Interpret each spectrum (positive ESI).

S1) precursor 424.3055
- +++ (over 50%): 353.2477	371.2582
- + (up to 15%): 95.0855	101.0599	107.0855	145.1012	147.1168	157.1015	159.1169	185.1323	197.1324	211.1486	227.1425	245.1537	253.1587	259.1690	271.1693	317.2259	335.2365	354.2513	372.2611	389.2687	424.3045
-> Fragment formulas: 389.2687 C24H37O4+, 371.2582 C24H35O3+, 353.2477 C24H33O2+. Likely 3-Dehydrocholic acid, CC(CCC(=O)O)C1CCC2C3C(O)CC4CC(=O)CCC4(C)C3CC(O)C12C or a close isomer (C24H38O5, [M+NH4]+). Class: Steroids and steroid derivatives. (p = 0.87). It comes off at 4.8 min.
Chance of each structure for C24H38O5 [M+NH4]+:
- 3-Dehydrocholic acid, CC(CCC(=O)O)C1CCC2C3C(O)CC4CC(=O)CCC4(C)C3CC(O)C12C 39%
- something else 61%

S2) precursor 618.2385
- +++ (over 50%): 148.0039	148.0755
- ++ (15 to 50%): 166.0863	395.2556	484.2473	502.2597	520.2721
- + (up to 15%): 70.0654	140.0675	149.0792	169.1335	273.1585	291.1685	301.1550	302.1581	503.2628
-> Assigned ions: 520.2721 C26H43NNaO6S+, 166.0863 C9H12NO2+, 148.0755 C9H10NO+. Best ion formula, uncertain: C26H45NNaO10S2+. Class: Steroids and steroid derivatives. (p = 0.65). It comes off at 4.9 min.

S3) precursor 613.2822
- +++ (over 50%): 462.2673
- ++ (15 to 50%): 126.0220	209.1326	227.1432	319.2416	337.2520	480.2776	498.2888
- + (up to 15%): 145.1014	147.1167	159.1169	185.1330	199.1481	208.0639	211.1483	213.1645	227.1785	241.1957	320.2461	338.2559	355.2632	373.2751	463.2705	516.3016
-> Peaks explained: 227.1432 C16H19O+, 126.0220 C2H8NO3S+. Composition C26H49N2O10S2+; not identified further. It comes off at 4.9 min.

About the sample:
Organism: Mus musculus
Instrument: Q Exactive
Preparation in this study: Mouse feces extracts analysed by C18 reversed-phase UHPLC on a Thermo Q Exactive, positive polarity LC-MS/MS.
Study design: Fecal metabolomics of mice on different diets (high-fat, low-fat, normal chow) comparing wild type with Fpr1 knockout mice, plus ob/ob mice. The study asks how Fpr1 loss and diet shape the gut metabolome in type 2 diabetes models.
Sample metadata: medium: high-fat diet; material: feces
Study: SEED - Fpr1
Keywords: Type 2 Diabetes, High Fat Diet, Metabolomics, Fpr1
